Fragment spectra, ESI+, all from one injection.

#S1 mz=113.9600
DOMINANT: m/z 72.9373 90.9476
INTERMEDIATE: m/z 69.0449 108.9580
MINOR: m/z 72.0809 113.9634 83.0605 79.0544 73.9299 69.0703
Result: Likely inorganic or metal-containing ion. This scan alone may not settle the call. RT = 546 s

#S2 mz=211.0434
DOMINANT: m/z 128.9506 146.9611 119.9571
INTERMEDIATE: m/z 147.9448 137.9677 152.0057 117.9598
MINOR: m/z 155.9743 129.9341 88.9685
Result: Likely inorganic or metal-containing ion. RT = 547 s

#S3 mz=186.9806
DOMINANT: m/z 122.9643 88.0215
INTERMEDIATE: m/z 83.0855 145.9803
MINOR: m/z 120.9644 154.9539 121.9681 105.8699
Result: Likely inorganic or metal-containing ion. This scan alone may not settle the call. RT = 547 s

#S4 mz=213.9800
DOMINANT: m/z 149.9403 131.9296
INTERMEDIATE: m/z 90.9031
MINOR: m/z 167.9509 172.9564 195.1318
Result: Likely inorganic or metal-containing ion. RT = 547 s

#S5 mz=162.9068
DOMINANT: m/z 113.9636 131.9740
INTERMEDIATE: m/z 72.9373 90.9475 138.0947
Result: Likely inorganic or metal-containing ion. RT = 547 s

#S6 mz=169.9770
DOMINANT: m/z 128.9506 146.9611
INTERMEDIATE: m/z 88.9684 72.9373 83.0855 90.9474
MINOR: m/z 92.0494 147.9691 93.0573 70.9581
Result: Likely inorganic or metal-containing ion. RT = 548 s

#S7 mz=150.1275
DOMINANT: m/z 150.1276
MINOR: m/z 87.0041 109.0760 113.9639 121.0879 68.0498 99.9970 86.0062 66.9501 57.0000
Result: Ion formula C10H16N+; adduct and structure open. RT = 550 s

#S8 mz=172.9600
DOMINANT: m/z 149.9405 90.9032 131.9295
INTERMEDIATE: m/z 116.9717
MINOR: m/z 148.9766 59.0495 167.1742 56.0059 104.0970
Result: Likely inorganic or metal-containing ion. RT = 552 s

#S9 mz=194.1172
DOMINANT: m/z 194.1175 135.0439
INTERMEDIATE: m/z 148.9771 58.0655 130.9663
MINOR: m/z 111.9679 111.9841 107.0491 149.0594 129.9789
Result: Tentatively (4-carboxyphenyl)methyl-trimethylazanium, C[N+](C)(C)Cc1ccc(C(=O)O)cc1 (C11H16NO2, [M]+). RT = 554 s.
Structure candidates for C11H16NO2 [M]+, most likely first: (4-carboxyphenyl)methyl-trimethylazanium, C[N+](C)(C)Cc1ccc(C(=O)O)cc1 (0.51); other (0.49)
Peak formulas, by exact mass: 194.1175 C11H16NO2+ precursor; 135.0439 C8H7O2+ loss of C3H9N; 58.0655 C3H8N+

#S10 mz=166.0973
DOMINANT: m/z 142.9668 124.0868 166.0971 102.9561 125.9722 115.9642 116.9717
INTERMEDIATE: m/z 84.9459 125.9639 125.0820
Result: Ion formula C8H12N3O+; adduct and structure open. Some main peaks are unassigned, so the spectrum may be mixed. RT = 555 s

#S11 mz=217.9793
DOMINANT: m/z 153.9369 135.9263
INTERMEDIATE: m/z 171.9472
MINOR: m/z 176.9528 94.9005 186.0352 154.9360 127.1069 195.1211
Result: Likely inorganic or metal-containing ion. RT = 557 s

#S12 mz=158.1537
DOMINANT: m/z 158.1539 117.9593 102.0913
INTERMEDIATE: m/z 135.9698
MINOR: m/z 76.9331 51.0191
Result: C9H20NO+; most likely C9H19NO as [M+H]+. No structure assigned. RT = 558 s

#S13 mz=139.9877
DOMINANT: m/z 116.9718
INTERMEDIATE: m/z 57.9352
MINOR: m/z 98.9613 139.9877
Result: Likely inorganic or metal-containing ion. RT = 568 s

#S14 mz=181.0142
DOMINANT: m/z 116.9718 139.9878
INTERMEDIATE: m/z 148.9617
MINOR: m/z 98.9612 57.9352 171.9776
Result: Likely inorganic or metal-containing ion. RT = 574 s

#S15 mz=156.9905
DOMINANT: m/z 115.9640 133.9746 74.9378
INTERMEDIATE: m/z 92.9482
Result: Likely inorganic or metal-containing ion. RT = 575 s

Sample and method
Organism or sample type: Homo sapiens
Mass spectrometer: Q Exactive
Time: Visit2
Sampling clock time: 17:20
Clinical group: sleep deprivation
Material: blood plasma
Method: C18 positive mode Q Exactive
Extract: methanol-water (4:1)
Dataset: ONR Primary - Human-Plasma
MassIVE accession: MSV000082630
